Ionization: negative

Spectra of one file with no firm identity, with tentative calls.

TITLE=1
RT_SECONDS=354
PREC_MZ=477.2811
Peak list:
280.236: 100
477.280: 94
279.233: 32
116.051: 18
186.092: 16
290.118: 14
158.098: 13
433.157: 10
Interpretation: The ion is C23H43NO7P-. What was isolated is the M+1 isotope of that ion.

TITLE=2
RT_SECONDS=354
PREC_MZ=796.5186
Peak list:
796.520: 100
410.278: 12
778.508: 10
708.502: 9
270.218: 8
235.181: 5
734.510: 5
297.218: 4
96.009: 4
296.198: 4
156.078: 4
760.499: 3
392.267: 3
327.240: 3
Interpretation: Tentative composition C39H70N7O10-. Confidence 0.63.
Annotated peaks: 96.009 = C4H2NO2-; 156.078 = C6H10N3O2-; 235.181 = C14H23N2O-; 270.218 = C14H28N3O2-; 296.198 = C15H26N3O3-; 297.218 = C16H29N2O3-; 327.240 = C16H31N4O3-; 392.267 = C20H34N5O3-; 410.278 = C20H36N5O4-; 708.502 = C36H66N7O7- (C3H4O3 lost); 760.499 = C39H66N7O8- (2 H2O lost); 778.508 = C39H68N7O9- (H2O lost); 796.520 = C39H70N7O10- precursor

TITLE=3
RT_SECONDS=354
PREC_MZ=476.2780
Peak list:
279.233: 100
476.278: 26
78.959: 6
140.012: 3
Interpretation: Likely the lipid LPE 18:2 (C23H44NO7P, [M-H]-). Confidence 0.81.
Annotated peaks: 78.959 = O3P-; 279.233 = C18H31O2-; 476.278 = C23H43NO7P- precursor

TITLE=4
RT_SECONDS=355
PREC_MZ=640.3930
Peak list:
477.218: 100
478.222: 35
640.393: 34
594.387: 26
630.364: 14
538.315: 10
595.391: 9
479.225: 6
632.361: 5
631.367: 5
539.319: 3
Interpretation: The ion is C31H54N5O9-. This ion alone may not settle the call. Much of the strong signal is not assigned to this ion.

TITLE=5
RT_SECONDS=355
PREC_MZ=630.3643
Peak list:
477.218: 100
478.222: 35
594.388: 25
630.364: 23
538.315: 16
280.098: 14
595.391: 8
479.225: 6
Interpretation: Tentative composition C30H53ClN5O7-. A better scan would help confirm this.

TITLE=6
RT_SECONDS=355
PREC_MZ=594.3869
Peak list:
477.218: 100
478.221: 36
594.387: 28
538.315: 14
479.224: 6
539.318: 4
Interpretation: The ion is C30H52N5O7-. A better scan would help confirm this. Much of the strong signal is not assigned to this ion.

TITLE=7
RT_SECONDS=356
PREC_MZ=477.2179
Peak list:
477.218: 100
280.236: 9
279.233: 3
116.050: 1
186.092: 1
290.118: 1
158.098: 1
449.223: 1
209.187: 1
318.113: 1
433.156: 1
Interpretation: Small ions: 158.098 C11H12N-, 116.050 C8H6N-.

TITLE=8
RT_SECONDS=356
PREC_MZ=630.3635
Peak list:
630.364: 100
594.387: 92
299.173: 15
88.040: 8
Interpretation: C30H53ClN5O7-; most likely C30H53N5O7 as [M+Cl]-. No structure assigned. Confidence 0.87.
Ranked candidates for C30H53N5O7 [M+Cl]-: emericellamide C, CCCCCCCC1OC(=O)C(C)NC(=O)C(C)NC(=O)C(CC(C)C)NC(=O)C(C(C)C)NC(=O)CNC(=O)C1C, p=0.10; emericellamide D, CCCCCCC(C)C1CC(=O)NCC(=O)NC(C(C)C)C(=O)NC(CC(C)C)C(=O)NC(C)C(=O)NC(C)C(=O)O1, p=0.06; not listed, p=0.84
Annotated peaks: 88.040 = C3H6NO2-; 299.173 = C13H23N4O4-; 594.387 = C30H52N5O7- (HCl lost); 630.364 = C30H53ClN5O7- precursor
